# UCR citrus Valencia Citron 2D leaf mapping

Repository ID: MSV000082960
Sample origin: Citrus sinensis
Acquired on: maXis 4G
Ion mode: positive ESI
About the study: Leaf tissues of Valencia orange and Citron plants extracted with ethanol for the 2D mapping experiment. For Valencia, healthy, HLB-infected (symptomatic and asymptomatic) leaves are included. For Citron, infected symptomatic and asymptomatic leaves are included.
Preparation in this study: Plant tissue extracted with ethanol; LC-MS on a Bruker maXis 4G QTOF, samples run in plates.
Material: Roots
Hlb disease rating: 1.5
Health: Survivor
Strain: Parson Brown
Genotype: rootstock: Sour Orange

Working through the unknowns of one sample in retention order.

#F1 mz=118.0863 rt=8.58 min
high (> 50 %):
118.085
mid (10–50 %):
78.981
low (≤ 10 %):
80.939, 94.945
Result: Composition C5H12NO2+; not identified further.

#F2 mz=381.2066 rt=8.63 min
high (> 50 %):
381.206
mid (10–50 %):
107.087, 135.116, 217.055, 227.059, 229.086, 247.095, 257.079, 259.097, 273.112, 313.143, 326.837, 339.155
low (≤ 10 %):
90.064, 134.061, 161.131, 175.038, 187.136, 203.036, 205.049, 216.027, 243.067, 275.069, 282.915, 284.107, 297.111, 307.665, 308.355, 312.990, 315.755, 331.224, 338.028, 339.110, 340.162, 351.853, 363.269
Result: Best ion formula, uncertain: C24H29O4+. This scan alone may not settle the call.

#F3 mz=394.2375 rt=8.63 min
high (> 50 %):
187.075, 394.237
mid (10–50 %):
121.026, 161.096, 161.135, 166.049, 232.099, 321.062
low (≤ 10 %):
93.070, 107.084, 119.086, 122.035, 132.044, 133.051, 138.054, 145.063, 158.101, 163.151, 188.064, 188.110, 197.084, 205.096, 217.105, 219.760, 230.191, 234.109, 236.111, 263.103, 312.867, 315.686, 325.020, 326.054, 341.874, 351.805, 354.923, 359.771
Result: Best ion formula, uncertain: C25H32NO3+.
Assigned peaks: 93.070 C7H9+ | 107.084 C8H11+ | 119.086 C9H11+ | 132.044 C8H6NO+ | 138.054 C7H8NO2+ | 145.063 C10H9O+ | 161.096 C11H13O+ | 166.049 C8H8NO3+ | 187.075 C12H11O2+ | 230.191 C16H24N+ | 232.099 C13H14NO3+ | 394.237 C25H32NO3+ (precursor)

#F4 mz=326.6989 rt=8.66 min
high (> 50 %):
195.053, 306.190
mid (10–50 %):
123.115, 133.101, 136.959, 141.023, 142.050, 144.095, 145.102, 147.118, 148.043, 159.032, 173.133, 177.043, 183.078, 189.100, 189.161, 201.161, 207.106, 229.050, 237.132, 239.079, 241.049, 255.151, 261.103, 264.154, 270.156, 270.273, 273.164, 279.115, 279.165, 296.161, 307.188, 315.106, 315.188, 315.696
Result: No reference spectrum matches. Formula: undetermined.

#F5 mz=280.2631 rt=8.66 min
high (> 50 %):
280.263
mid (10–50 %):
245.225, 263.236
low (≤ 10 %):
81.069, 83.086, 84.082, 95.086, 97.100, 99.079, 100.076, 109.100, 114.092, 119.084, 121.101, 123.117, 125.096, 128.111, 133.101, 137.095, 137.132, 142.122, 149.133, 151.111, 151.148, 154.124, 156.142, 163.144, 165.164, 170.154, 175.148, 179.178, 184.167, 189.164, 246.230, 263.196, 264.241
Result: A weak lead: FA 18:2 amide, C18H33NO, [M+H]+.
Assigned peaks: 81.069 C6H9+ | 83.086 C6H11+ | 95.086 C7H11+ | 97.100 C7H13+ | 99.079 C6H11O+ | 100.076 C5H10NO+ | 109.100 C8H13+ | 114.092 C6H12NO+ | 121.101 C9H13+ | 123.117 C9H15+ | 125.096 C8H13O+ | 133.101 C10H13+ | 137.095 C9H13O+ | 137.132 C10H17+ | 142.122 C8H16NO+ | 149.133 C11H17+ | 151.111 C10H15O+ | 151.148 C11H19+ | 165.164 C12H21+ | 170.154 C10H20NO+ | 179.178 C13H23+ | 245.225 C18H29+ | 263.236 C18H31O+ | 280.263 C18H34NO+ (precursor)

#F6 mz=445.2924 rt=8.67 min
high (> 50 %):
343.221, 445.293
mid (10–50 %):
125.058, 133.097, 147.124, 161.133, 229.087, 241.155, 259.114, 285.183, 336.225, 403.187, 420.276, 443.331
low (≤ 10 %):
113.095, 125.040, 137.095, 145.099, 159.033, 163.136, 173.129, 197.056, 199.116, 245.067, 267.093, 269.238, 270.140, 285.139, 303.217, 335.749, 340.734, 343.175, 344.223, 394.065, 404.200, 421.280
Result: Likely formula C25H42O5 ([M+Na]+, ion C25H42NaO5+). This scan alone may not settle the call.
Assigned peaks: 113.095 C7H13O+ | 137.095 C9H13O+ | 161.133 C12H17+ | 241.155 C15H22NaO+ | 285.183 C17H26NaO2+ | 303.217 C16H31O5+ | 343.221 C20H32NaO3+ | 445.293 C25H42NaO5+ (precursor)

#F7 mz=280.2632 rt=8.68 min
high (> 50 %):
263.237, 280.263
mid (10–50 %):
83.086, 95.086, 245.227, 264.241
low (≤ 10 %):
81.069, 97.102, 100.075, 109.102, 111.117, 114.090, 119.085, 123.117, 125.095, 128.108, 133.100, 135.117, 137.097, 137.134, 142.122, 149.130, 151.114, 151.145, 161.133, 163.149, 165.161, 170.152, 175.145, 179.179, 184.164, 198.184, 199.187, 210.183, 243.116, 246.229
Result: A weak lead: FA 18:2 amide, C18H33NO, [M+H]+.
Assigned peaks: 81.069 C6H9+ | 83.086 C6H11+ | 95.086 C7H11+ | 97.102 C7H13+ | 100.075 C5H10NO+ | 109.102 C8H13+ | 111.117 C8H15+ | 114.090 C6H12NO+ | 119.085 C9H11+ | 123.117 C9H15+ | 125.095 C8H13O+ | 128.108 C7H14NO+ | 133.100 C10H13+ | 135.117 C10H15+ | 137.097 C9H13O+ | 137.134 C10H17+ | 142.122 C8H16NO+ | 163.149 C12H19+ | 179.179 C13H23+ | 198.184 C12H24NO+ | 245.227 C18H29+ | 263.237 C18H31O+ | 280.263 C18H34NO+ (precursor)

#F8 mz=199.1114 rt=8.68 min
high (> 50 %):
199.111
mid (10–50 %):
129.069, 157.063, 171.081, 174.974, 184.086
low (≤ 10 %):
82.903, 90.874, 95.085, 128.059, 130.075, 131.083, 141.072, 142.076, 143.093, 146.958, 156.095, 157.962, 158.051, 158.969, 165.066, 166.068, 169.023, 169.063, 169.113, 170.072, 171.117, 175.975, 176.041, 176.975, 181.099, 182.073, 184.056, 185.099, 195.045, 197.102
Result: Best ion formula, uncertain: C14H15O+.

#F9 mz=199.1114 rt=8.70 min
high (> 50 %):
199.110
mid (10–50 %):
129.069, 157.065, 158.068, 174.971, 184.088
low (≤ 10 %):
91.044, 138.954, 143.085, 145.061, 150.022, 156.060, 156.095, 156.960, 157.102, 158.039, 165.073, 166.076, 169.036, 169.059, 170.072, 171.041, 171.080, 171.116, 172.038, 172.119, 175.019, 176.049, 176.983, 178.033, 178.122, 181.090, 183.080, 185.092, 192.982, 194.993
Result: Best ion formula, uncertain: C14H15O+.

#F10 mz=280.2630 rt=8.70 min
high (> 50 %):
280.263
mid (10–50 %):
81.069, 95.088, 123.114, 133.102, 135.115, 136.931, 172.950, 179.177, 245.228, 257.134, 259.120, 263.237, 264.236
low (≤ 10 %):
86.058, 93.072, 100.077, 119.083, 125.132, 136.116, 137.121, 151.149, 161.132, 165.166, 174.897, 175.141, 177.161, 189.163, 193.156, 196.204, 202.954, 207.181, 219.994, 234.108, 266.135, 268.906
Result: Best ion formula, uncertain: C18H34NO+.

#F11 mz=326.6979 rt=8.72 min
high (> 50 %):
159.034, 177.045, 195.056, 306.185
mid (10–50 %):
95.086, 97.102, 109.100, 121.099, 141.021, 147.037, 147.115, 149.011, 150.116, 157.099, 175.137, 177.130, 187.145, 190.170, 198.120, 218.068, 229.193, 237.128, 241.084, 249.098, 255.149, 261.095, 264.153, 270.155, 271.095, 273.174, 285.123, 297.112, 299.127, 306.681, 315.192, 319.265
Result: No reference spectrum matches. Formula: undetermined. Small ions: 97.102 C7H13+, 95.086 C7H11+.

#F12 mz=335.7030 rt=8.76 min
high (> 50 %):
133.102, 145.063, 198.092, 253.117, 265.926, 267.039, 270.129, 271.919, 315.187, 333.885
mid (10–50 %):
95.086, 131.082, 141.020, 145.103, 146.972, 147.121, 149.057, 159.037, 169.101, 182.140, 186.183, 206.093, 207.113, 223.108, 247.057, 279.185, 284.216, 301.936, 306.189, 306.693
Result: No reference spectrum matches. Formula: undetermined. Small ions: 95.086 C7H11+.

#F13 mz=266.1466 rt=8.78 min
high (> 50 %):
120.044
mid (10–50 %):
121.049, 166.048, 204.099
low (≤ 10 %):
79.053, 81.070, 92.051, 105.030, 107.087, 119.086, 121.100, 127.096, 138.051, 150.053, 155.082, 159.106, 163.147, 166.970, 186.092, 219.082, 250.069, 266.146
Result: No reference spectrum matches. Formula: undetermined. Small ions: 107.087 C8H11+, 81.070 C6H9+.

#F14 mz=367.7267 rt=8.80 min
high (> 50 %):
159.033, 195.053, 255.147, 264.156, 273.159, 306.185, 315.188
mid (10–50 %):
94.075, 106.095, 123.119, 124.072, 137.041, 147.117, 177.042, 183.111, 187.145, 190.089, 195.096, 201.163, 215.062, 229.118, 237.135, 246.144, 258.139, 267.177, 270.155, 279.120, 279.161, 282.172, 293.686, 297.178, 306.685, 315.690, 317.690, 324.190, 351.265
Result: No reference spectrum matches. Formula: undetermined. Small ions: 147.117 C11H15+.

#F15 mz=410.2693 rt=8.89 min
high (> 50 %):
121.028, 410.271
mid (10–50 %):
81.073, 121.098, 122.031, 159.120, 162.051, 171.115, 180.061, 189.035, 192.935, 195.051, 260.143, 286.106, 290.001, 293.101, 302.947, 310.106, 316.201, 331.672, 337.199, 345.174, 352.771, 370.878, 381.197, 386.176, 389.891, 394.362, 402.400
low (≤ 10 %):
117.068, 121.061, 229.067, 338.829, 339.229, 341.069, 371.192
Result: Best ion formula, uncertain: C26H36NO3+. This scan alone may not settle the call. Some main peaks are unassigned, so the spectrum may be mixed.
